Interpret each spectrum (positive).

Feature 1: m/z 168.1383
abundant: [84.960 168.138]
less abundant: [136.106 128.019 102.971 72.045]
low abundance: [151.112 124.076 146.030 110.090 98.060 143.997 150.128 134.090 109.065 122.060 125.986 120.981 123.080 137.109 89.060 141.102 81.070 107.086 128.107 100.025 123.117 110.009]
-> Best ion formula, uncertain: C10H18NO+. Much of the strong signal is not assigned to this ion. Retention 1.5 min.

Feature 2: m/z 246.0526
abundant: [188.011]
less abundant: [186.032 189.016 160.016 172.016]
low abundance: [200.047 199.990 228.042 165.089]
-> Best ion formula, uncertain: C10H13ClNO4+. (p = 0.61). Retention 1.5 min.
Annotated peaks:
- 200.047 C9H11ClNO2+ (CH2O2 lost)
- 188.011 C7H7ClNO3+ (C3H6O lost)
- 186.032 C8H9ClNO2+ (C2H4O2 lost)
- 172.016 C7H7ClNO2+ (C3H6O2 lost)
- 160.016 C6H7ClNO2+ (C4H6O2 lost)

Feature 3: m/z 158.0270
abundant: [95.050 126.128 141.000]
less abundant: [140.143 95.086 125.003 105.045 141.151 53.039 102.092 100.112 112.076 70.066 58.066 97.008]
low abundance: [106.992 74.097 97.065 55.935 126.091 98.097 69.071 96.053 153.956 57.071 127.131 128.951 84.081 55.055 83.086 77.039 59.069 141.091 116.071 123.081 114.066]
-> [M+H]+ of C6H7NO2S; probably Benzenesulfonamide, NS(=O)(=O)c1ccccc1 or a near isomer. Retention 5.7 min.

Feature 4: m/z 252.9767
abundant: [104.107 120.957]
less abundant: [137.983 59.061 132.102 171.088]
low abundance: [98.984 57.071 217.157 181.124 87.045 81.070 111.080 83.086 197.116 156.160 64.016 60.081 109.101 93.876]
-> Unknown. Retention 1.3 min.

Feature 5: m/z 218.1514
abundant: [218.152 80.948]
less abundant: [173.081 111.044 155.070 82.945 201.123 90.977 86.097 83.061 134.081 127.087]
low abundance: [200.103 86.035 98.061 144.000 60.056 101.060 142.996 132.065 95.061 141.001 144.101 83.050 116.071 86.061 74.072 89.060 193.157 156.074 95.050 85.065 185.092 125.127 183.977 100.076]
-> Ion formula C12H21NNaO+; adduct and structure open. Another ion of the same compound would help confirm this. Retention 1.0 min.

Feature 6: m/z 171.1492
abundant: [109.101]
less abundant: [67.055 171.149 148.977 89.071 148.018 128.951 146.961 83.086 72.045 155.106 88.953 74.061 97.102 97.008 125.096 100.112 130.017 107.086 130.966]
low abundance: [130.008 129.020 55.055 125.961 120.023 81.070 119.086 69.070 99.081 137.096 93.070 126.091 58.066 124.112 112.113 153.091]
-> Ion C9H19N2O+, likely [M+H]+ of C9H18N2O; structure open. (p = 0.81). Retention 0.2 min.
Annotated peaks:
- 171.149 precursor
- 126.091 C7H12NO+ (C2H7N lost)
- 125.096 C8H13O+ (CH6N2 lost)
- 124.112 C8H14N+ (CH5NO lost)
- 112.113 C7H14N+ (C2H5NO lost)
- 109.101 C8H13+ (CH6N2O lost)
- 107.086 C8H11+ (CH8N2O lost)
- 100.112 C6H14N+ (C3H5NO lost)
- 99.081 C6H11O+ (C3H8N2 lost)
- 97.102 C7H13+ (C2H6N2O lost)
- 93.070 C7H9+ (C2H10N2O lost)
- 89.071 C3H9N2O+ (C6H10 lost)
- 83.086 C6H11+ (C3H8N2O lost)
- 81.070 C6H9+ (C3H10N2O lost)
- 74.061 C3H8NO+ (C6H11N lost)
- 72.045 C3H6NO+ (C6H13N lost)
- 69.070 C5H9+
- 67.055 C5H7+
- 58.066 C3H8N+
- 55.055 C4H7+

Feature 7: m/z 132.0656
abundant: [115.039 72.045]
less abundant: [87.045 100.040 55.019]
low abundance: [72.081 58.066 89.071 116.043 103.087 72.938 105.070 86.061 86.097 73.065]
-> Ion C5H10NO3+, likely [M+H]+ of C5H9NO3; structure open. (p = 0.89). Retention 1.4 min.
Annotated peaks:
- 115.039 C5H7O3+ (NH3 lost)
- 100.040 C4H6NO2+ (CH4O lost)
- 87.045 C4H7O2+ (CH3NO lost)
- 72.045 C3H6NO+ (C2H4O2 lost)
- 58.066 C3H8N+ (C2H2O3 lost)
- 55.019 C3H3O+ (C2H7NO2 lost)
Chance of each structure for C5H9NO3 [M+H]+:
- Methyl Succinamate, COC(=O)CCC(N)=O, p=0.46
- something else, p=0.54

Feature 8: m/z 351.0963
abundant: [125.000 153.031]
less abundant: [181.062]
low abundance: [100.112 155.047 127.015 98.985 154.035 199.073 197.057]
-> By mass alone: 100.112 C6H14N+. Retention 4.7 min.

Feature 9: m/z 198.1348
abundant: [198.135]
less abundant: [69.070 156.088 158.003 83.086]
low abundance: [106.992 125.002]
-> Best ion formula, uncertain: C8H16N5O+. (p = 0.58). Retention 2.4 min.
Annotated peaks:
- 198.135 precursor
- 156.088 C5H10N5O+ (C3H6 lost)
- 69.070 C5H9+
Chance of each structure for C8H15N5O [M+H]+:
- Atrazine-2-hydroxy, CCNc1nc(O)nc(NC(C)C)n1, p=0.29
- something else, p=0.71

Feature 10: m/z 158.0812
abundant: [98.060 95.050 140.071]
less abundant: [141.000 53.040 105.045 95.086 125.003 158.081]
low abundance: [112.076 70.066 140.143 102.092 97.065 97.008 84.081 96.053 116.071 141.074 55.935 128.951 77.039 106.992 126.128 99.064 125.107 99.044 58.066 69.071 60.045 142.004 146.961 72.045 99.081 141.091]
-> Ion C7H12NO3+, likely [M+H]+ of C7H11NO3; structure open. (p = 0.82). Retention 1.6 min.
Annotated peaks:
- 158.081 precursor
- 140.071 C7H10NO2+ (H2O lost)
- 116.071 C5H10NO2+ (C2H2O lost)
- 112.076 C6H10NO+ (CH2O2 lost)
- 102.092 C5H12NO+ (C2O2 lost)
- 98.060 C5H8NO+ (C2H4O2 lost)
- 97.065 C6H9O+ (CH3NO2 lost)
- 95.050 C6H7O+ (CH5NO2 lost)
- 84.081 C5H10N+ (C2H2O3 lost)
- 77.039 C6H5+ (CH7NO3 lost)
- 70.066 C4H8N+ (C3H4O3 lost)
- 53.040 C4H5+

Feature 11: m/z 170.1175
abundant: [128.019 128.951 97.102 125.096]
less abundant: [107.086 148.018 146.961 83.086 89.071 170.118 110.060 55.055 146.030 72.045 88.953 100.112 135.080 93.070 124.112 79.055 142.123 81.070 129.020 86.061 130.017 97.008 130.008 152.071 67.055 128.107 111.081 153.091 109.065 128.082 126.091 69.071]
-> Ion formula C9H16NO2+; adduct and structure open. (p = 0.99). Retention 1.9 min.
Annotated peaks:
- 170.118 precursor
- 153.091 C9H13O2+ (NH3 lost)
- 142.123 C8H16NO+ (CO lost)
- 135.080 C9H11O+ (H2O + NH3 lost)
- 128.107 C7H14NO+ (C2H2O lost)
- 126.091 C7H12NO+ (C2H4O lost)
- 125.096 C8H13O+ (CH3NO lost)
- 124.112 C8H14N+ (CH2O2 lost)
- 111.081 C7H11O+ (C2H5NO lost)
- 110.060 C6H8NO+ (C3H8O lost)
- 109.065 C7H9O+ (C2H7NO lost)
- 107.086 C8H11+ (CH5NO2 lost)
- 100.112 C6H14N+ (C3H2O2 lost)
- 97.102 C7H13+ (C2H3NO2 lost)
- 93.070 C7H9+ (C2H7NO2 lost)
- 86.061 C4H8NO+ (C5H8O lost)
- 83.086 C6H11+ (C3H5NO2 lost)
- 81.070 C6H9+ (C3H7NO2 lost)
- 79.055 C6H7+ (C3H9NO2 lost)
- 72.045 C3H6NO+ (C6H10O lost)
- 69.071 C5H9+
- 67.055 C5H7+
- 55.055 C4H7+

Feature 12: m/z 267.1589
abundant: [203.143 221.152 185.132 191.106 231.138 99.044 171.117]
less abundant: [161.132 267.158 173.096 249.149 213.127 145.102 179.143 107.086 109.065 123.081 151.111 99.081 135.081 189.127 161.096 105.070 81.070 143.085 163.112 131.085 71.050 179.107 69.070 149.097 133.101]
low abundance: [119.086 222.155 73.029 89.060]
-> Ion C15H23O4+, likely [M+H]+ of C15H22O4; structure open. (p = 0.85). Retention 3.9 min.
Annotated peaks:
- 267.158 precursor
- 249.149 C15H21O3+ (H2O lost)
- 231.138 C15H19O2+ (2 H2O lost)
- 213.127 C15H17O+ (3 H2O lost)
- 203.143 C14H19O+ (CH2O2 + H2O lost)
- 191.106 C12H15O2+ (C3H8O2 lost)
- 189.127 C13H17O+ (C2H6O3 lost)
- 185.132 C14H17+ (CH6O4 lost)
- 179.143 C12H19O+ (C3H4O3 lost)
- 179.107 C11H15O2+ (C4H8O2 lost)
- 173.096 C12H13O+ (C3H10O3 lost)
- 171.117 C13H15+ (C2H8O4 lost)
- 163.112 C11H15O+
- 161.132 C12H17+
- 161.096 C11H13O+
- 151.111 C10H15O+
- 149.097 C10H13O+
- 145.102 C11H13+
- 143.085 C11H11+
- 135.081 C9H11O+
- 133.101 C10H13+
- 131.085 C10H11+
- 123.081 C8H11O+
- 119.086 C9H11+
- 109.065 C7H9O+
- 107.086 C8H11+
- 105.070 C8H9+
- 99.081 C6H11O+
- 99.044 C5H7O2+
- 81.070 C6H9+
- 73.029 C3H5O2+
- 71.050 C4H7O+
- 69.070 C5H9+

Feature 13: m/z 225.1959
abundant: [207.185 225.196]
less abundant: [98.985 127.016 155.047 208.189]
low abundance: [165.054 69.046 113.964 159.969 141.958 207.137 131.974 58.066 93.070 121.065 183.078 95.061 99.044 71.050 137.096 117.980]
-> Ion C13H25N2O+, likely [M+H]+ of C13H24N2O; structure open. (p = 0.83). Retention 5.8 min.
Annotated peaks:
- 225.196 precursor
- 207.185 C13H23N2+ (H2O lost)
- 121.065 C8H9O+
- 93.070 C7H9+
- 69.046 C3H5N2+
- 58.066 C3H8N+

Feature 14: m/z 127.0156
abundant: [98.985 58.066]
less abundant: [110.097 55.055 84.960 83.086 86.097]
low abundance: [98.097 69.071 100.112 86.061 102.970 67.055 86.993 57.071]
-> Neutral losses: C2H4 to 98.985. Retention 5.8 min.

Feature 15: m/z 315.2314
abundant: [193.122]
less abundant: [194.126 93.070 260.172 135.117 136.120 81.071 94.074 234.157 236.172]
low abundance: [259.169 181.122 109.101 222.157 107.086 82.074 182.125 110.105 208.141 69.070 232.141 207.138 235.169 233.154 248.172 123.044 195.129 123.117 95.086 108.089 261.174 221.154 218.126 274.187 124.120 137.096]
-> By mass alone: 135.117 C10H15+, 109.101 C8H13+, 93.070 C7H9+. Retention 1.2 min.

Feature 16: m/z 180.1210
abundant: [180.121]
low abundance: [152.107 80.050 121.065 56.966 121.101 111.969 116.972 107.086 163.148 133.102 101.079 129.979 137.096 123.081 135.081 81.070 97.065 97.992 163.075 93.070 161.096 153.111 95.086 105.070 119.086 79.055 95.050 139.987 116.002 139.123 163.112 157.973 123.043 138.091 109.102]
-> Best ion formula, uncertain: C10H15N2O+. The selected precursor is its M+1 isotope peak. (p = 0.77). Retention 4.2 min.

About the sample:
Study organism: Water
Run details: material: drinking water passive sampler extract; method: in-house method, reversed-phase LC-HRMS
